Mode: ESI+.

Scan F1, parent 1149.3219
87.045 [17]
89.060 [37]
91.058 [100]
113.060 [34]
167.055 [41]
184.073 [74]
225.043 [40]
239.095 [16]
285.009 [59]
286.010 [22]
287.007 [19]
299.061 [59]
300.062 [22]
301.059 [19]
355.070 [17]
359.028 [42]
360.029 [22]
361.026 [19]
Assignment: Likely siloxane background ion. Observed at 3474 s.

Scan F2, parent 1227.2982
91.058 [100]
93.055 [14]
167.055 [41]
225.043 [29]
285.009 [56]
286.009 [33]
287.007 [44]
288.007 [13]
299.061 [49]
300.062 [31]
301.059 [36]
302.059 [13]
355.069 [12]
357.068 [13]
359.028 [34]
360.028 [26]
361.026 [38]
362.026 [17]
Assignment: By mass alone: 93.055 C3H9O3+. Formula: undetermined. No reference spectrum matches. Observed at 3474 s.

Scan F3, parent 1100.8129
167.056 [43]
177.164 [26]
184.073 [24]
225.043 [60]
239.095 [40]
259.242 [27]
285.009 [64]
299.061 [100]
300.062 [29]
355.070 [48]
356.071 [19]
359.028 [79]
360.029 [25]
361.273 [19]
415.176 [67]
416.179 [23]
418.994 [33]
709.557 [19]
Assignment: Likely siloxane background ion. Observed at 3475 s.

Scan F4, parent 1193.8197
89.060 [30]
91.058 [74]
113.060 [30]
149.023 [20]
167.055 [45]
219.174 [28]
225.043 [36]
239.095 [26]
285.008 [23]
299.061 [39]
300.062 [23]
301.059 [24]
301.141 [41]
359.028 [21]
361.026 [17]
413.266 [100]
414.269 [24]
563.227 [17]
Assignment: By mass alone: 89.060 C4H9O2+. Formula: undetermined. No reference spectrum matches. Observed at 3475 s.

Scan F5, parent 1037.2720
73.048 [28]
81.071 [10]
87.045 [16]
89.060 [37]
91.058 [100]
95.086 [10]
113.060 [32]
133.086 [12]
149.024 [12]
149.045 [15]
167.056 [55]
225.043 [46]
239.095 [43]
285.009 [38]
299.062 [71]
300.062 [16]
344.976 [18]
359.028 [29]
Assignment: Likely siloxane background ion. Observed at 3476 s.

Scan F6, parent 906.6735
69.071 [17] C5H9+
73.048 [28]
81.071 [27] C6H9+
87.045 [50] C4H7O2+
89.060 [69] C4H9O2+
91.058 [100]
95.086 [26] C7H11+
99.081 [21] C6H11O+
113.060 [56] C6H9O2+
115.076 [37] C6H11O2+
117.091 [62] C6H13O2+
133.086 [20]
167.056 [33] C5H11O6+
191.143 [72] C13H19O+
225.043 [26]
285.009 [45] C7H9O12+
299.061 [36]
359.028 [32]
Assignment: Best ion formula, uncertain: C45H96NO16+. The call may need more than this one scan. Observed at 3476 s.

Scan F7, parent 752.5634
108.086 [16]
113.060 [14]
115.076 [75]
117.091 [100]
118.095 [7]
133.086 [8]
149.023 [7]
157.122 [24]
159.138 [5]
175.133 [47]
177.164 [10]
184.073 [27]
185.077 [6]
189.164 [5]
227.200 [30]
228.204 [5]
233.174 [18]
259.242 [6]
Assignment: Candidate ion formulas, none certain: C43H78NO9+ (81% of fragment height); C41H79NNaO9+ (81% of fragment height); C50H74NO4+ (81% of fragment height). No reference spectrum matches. Observed at 3477 s.

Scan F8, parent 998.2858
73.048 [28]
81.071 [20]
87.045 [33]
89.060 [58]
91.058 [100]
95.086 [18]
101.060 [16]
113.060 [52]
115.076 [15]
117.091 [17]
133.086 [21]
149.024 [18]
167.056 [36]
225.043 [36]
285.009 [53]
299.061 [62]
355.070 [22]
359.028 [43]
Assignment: By mass alone: 89.060 C4H9O2+, 87.045 C4H7O2+, 81.071 C6H9+. Formula: undetermined. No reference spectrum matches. Observed at 3477 s.

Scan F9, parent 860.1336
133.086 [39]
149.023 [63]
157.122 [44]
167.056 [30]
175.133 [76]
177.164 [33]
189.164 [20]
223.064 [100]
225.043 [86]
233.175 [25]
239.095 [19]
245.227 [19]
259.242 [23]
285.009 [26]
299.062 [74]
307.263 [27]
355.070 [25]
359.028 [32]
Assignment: Likely siloxane background ion. Observed at 3478 s.

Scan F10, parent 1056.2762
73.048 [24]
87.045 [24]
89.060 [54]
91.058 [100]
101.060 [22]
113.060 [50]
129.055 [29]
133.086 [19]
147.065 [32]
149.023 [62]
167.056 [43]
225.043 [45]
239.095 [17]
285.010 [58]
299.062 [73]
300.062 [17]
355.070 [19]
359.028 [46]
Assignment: By mass alone: 89.060 C4H9O2+, 87.045 C4H7O2+. Formula: undetermined. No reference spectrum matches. Observed at 3478 s.

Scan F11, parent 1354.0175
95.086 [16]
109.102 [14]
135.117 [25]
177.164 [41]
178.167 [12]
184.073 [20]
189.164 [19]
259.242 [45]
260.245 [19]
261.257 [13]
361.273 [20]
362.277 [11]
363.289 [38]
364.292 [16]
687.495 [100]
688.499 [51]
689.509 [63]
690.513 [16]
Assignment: Formula: undetermined. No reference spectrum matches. Observed at 3480 s.

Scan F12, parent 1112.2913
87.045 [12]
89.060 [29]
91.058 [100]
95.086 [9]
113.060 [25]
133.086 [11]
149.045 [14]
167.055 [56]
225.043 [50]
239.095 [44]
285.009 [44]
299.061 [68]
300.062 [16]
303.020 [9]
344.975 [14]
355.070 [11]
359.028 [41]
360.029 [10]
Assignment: Likely siloxane background ion. Observed at 3481 s.

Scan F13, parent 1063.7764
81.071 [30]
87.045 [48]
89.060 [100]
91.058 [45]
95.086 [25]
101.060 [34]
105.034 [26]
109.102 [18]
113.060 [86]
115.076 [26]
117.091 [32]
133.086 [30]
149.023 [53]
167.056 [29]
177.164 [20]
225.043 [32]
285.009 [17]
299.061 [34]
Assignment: By mass alone: 89.060 C4H9O2+, 87.045 C4H7O2+, 81.071 C6H9+. Formula: undetermined. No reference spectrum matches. Observed at 3481 s.

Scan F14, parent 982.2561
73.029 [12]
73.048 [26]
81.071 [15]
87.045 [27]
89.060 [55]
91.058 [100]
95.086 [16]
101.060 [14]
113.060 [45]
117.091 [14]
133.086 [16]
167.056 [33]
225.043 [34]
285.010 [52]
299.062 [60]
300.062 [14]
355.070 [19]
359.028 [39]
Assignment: By mass alone: 89.060 C4H9O2+, 87.045 C4H7O2+, 81.071 C6H9+, 73.029 C3H5O2+. Formula: undetermined. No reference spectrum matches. Observed at 3482 s.

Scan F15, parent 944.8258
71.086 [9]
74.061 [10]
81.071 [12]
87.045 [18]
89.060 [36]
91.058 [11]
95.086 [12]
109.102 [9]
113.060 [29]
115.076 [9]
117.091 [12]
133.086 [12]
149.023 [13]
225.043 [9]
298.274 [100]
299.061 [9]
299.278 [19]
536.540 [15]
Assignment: By mass alone: 89.060 C4H9O2+, 87.045 C4H7O2+, 81.071 C6H9+, 74.061 C3H8NO+, 71.086 C5H11+. Formula: undetermined. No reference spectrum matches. Observed at 3482 s.

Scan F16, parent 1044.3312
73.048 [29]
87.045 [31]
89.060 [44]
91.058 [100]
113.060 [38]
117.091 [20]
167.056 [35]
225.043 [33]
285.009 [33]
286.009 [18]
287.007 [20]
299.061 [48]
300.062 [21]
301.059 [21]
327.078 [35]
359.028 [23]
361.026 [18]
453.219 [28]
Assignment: By mass alone: 89.060 C4H9O2+, 87.045 C4H7O2+. Formula: undetermined. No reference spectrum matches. Observed at 3482 s.

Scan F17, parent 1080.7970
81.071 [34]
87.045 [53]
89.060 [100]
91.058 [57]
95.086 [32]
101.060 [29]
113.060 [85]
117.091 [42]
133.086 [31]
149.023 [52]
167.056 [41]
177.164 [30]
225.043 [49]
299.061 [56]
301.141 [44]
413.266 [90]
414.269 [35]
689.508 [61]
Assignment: By mass alone: 89.060 C4H9O2+, 87.045 C4H7O2+, 81.071 C6H9+. Formula: undetermined. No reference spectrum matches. Observed at 3483 s.

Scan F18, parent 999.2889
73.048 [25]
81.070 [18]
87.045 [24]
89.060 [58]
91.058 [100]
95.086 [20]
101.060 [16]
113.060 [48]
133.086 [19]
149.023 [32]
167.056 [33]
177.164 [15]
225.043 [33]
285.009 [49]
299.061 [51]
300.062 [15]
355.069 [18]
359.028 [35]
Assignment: Likely siloxane background ion. Observed at 3485 s.

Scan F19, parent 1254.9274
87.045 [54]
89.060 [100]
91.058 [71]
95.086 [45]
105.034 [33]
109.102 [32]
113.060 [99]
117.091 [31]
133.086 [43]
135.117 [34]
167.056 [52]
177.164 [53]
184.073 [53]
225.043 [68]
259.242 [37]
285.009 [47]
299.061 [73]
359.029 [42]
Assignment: By mass alone: 89.060 C4H9O2+, 87.045 C4H7O2+. Formula: undetermined. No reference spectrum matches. Observed at 3486 s.

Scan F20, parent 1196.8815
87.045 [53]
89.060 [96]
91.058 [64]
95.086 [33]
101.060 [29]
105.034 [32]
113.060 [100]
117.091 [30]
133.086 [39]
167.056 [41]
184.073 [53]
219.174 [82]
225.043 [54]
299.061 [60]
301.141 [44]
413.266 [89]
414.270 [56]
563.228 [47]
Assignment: By mass alone: 89.060 C4H9O2+, 87.045 C4H7O2+. Formula: undetermined. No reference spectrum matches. Observed at 3486 s.

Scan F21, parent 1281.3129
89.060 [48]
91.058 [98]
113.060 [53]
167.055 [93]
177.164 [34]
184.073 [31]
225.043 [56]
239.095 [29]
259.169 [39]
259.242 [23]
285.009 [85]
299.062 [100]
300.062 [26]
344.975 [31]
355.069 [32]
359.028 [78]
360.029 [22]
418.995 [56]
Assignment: Likely siloxane background ion. Observed at 3486 s.

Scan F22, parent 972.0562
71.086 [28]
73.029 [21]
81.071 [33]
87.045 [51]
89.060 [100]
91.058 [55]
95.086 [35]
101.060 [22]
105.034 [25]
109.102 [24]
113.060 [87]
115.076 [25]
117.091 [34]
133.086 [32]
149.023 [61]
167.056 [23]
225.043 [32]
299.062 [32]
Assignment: By mass alone: 89.060 C4H9O2+, 87.045 C4H7O2+, 81.071 C6H9+, 73.029 C3H5O2+, 71.086 C5H11+. Formula: undetermined. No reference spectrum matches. Observed at 3487 s.

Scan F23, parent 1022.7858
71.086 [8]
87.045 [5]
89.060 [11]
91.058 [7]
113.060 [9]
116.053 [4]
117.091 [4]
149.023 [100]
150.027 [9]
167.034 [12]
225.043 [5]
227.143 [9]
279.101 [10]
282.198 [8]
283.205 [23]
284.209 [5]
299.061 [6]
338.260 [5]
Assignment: By mass alone: 89.060 C4H9O2+, 71.086 C5H11+. Formula: undetermined. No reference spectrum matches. Observed at 3488 s.

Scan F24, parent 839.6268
117.091 [96] C6H13O2+
133.086 [27]
149.023 [41]
157.122 [26] C9H17O2+
175.133 [54] C9H19O3+
222.089 [18] C8H17NO4P+
225.043 [14] C9H10N2O3P+
227.201 [57] C14H27O2+
233.175 [19] C12H25O4+
299.062 [18]
307.263 [17]
411.362 [41]
412.365 [15]
687.495 [43] C38H72O8P+
688.499 [28] C37H71NO8P+
689.510 [100]
690.515 [51] C37H73NO8P+
691.522 [24]
Assignment: Best ion formula, uncertain: C47H88N2O8P+. Another ion of the same compound would help confirm this. Observed at 3492 s.

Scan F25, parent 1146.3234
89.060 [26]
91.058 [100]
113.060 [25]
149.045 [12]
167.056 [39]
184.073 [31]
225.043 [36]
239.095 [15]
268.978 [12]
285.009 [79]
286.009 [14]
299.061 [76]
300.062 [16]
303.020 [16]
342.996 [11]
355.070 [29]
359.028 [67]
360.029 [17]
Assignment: Likely siloxane background ion. Observed at 3492 s.

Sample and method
Organism: Theonella swinhoei
Instrument: Q Exactive
Strain: yellow chemotype
Project: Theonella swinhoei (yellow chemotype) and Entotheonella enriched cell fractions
